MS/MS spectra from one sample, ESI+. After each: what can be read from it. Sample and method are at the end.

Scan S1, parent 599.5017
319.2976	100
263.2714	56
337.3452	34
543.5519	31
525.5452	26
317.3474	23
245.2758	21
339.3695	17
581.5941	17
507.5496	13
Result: Best ion formula, uncertain: C39H67O4+. Retention 26.9 min.

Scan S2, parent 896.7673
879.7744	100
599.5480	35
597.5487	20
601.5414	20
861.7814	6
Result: Best ion formula, uncertain: C57H102NO6+. Retention 27.0 min.

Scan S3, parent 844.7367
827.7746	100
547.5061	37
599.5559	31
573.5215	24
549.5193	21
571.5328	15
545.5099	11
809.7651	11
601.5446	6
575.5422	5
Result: Best ion formula, uncertain: C53H98NO6+. Retention 26.9 min.

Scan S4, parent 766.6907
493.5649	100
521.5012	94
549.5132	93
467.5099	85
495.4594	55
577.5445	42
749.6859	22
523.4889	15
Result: Best ion formula, uncertain: C47H92NO6+. Retention 26.6 min.

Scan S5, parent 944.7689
599.5590	100	C37H75O5+
927.8221	75
623.5493	65
647.5641	29	C44H73NO2+•
597.5922	12
337.3148	10
625.5453	7
909.8866	6
601.5469	5
649.5797	4
Result: Best ion formula, uncertain: C61H102NO6+. This scan alone may not settle the call. (p = 0.84). Retention 26.5 min.

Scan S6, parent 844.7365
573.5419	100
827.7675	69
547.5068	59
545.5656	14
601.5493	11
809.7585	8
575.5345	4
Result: Composition C53H98NO6+; not identified further. This scan alone may not settle the call. Retention 26.7 min.

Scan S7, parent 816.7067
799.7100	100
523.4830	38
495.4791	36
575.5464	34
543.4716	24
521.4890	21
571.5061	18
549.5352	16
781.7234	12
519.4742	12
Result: Best ion formula, uncertain: C51H94NO6+. Retention 26.5 min.

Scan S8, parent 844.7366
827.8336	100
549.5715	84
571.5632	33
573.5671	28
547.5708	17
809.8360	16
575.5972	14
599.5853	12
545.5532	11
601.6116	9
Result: Best ion formula, uncertain: C53H98NO6+. Retention 27.0 min.

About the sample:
Acquired on: LTQ Velos ETD
Run type: pooled QC
Method: LC-MS/MS lipidomics, positive mode
Data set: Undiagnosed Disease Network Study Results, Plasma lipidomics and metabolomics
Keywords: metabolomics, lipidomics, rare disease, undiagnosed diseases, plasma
